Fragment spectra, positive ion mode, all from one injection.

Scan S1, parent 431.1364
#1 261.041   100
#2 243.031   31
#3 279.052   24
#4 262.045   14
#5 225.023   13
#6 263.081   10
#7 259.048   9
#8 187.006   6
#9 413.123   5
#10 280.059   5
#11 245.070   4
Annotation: No confident formula. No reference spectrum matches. Retention time: 238 s.

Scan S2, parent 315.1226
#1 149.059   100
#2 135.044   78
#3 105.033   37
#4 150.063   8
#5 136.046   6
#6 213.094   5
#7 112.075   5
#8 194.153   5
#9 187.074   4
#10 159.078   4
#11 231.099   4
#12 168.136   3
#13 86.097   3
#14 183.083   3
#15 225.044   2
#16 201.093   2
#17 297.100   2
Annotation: [M+H]+ of C18H18O5; a weak lead is Diethylene glycol dibenzoate, O=C(OCCOCCOC(=O)c1ccccc1)c1ccccc1 or something close to it. Retention time: 396 s.
Candidates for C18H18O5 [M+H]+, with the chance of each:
Diethylene glycol dibenzoate, O=C(OCCOCCOC(=O)c1ccccc1)c1ccccc1, p=0.49
something else, p=0.51
Assigned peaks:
m/z 105.033 C7H5O+
m/z 135.044 C8H7O2+
m/z 149.059 C9H9O2+

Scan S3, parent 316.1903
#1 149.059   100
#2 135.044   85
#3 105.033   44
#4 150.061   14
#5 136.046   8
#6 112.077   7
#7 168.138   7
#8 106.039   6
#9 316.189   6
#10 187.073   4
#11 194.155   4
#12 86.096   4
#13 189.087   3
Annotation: Tentative composition C19H26NO3+. A better scan would help confirm this. Retention time: 398 s.
Candidates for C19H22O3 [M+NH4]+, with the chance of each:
2-(4-tert-butylphenoxy)ethyl benzoate, CC(C)(C)c1ccc(OCCOC(=O)c2ccccc2)cc1, p=0.26
something else, p=0.74
Assigned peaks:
m/z 105.033 C7H5O+
m/z 135.044 C8H7O2+
m/z 149.059 C9H9O2+
m/z 168.138 C10H18NO+
m/z 316.189 C19H26NO3+ precursor

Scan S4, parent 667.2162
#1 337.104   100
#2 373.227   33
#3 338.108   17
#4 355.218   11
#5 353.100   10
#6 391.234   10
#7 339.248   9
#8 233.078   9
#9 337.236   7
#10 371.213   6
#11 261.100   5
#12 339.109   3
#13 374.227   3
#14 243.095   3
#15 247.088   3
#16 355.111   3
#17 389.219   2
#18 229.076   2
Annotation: Candidate ion formulas, none certain: C33H35N2O13+ (94% of fragment height). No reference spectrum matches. Retention time: 400 s.

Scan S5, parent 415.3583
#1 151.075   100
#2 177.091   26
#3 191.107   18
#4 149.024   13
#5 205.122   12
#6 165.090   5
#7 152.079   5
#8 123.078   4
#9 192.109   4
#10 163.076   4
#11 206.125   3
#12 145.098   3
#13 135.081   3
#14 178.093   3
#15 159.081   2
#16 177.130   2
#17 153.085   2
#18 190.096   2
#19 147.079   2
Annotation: Tentative composition C28H47O2+. Retention time: 610 s.
Candidates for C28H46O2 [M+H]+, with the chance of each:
CC(C)=CCCC(C)CCCC(C)CCCC1(C)CCc2cc(O)c(C)c(C)c2O1, p=0.15
CC(C)=CCCC(C)CCCC(C)CCCC1(C)CCc2c(C)c(O)cc(C)c2O1, p=0.13
something else, p=0.72
Assigned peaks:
m/z 151.075 C9H11O2+
m/z 165.090 C10H13O2+
m/z 177.091 C11H13O2+
m/z 191.107 C12H15O2+
m/z 205.122 C13H17O2+

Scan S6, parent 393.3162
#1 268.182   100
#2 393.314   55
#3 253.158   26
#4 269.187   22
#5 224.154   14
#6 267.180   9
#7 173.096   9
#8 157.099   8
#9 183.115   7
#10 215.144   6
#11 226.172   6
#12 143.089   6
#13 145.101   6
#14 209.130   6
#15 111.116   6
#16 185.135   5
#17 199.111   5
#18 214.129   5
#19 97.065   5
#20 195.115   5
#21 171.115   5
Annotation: Candidate ion formulas, none certain: C28H41O+ (44% of fragment height). Assuming C28H41O+: fragments: 253.158 C18H21O+, 199.111 C14H15O+, 173.096 C12H13O+, 145.101 C11H13+, 97.065 C6H9O+. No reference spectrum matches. Retention time: 619 s.

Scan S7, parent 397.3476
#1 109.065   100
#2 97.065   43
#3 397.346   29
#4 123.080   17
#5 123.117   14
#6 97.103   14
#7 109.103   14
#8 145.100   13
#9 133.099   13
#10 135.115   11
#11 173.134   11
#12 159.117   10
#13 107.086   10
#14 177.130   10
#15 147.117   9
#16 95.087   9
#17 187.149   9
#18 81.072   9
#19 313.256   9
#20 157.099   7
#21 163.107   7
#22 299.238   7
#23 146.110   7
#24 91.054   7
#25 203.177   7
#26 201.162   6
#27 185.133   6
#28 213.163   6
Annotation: Tentative composition C28H45O+. This ion alone may not settle the call. Retention time: 626 s.
Assigned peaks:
m/z 91.054 C7H7+
m/z 95.087 C7H11+
m/z 97.065 C6H9O+
m/z 107.086 C8H11+
m/z 109.065 C7H9O+
m/z 123.080 C8H11O+
m/z 123.117 C9H15+
m/z 145.100 C11H13+
m/z 147.117 C11H15+
m/z 159.117 C12H15+
m/z 185.133 C14H17+
m/z 187.149 C14H19+
m/z 213.163 C16H21+
m/z 299.238 C21H31O+ (C7H14 lost)
m/z 397.346 C28H45O+ precursor

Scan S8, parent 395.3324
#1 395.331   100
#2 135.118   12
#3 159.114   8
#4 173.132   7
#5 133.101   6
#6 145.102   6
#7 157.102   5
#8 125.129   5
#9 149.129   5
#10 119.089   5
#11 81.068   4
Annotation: Tentative composition C28H43O+. Retention time: 638 s.

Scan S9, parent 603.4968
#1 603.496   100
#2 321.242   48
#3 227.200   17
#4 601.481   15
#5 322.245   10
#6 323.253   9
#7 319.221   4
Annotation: C36H68NaO5+; most likely C36H68O5 as [M+Na]+. No structure assigned. Retention time: 657 s.
Candidates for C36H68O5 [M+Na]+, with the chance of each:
12-[(Z,12R)-12-hydroxyoctadec-9-enoyl]oxyoctadecanoic acid, CCCCCCC(O)CC=CCCCCCCCC(=O)OC(CCCCCC)CCCCCCCCCCC(=O)O, p=0.25
[(Z,12R)-12-hydroxyoctadec-9-enoyl] 12-hydroxyoctadecanoate, CCCCCCC(O)CC=CCCCCCCCC(=O)OC(=O)CCCCCCCCCCC(O)CCCCCC, p=0.07
something else, p=0.68
Assigned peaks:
m/z 227.200 C14H27O2+
m/z 321.242 C20H33O3+
m/z 603.496 C36H68NaO5+ precursor

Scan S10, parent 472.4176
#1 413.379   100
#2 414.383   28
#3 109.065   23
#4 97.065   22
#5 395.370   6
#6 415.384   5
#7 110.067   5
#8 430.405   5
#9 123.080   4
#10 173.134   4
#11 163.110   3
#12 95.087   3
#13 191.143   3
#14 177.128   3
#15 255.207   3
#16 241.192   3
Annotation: Candidate ion formulas, none certain: C31H54NO2+ (56% of fragment height). Top candidate: [M+H]+ of C31H53NO2. Assuming C31H54NO2+: main product ions: 430.405 C29H52NO+, 413.379 C29H49O+, 123.080 C8H11O+, 109.065 C7H9O+, 97.065 C6H9O+. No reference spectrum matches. Retention time: 673 s.

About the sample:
Organism or sample type: Homo sapiens
Instrument: maXis
Preparation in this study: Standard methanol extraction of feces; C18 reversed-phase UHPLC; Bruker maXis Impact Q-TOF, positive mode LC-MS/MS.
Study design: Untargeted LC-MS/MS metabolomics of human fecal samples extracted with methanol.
Material: feces
Extract: methanol
Method: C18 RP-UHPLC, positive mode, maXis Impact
Title: DDW fecal samples
MassIVE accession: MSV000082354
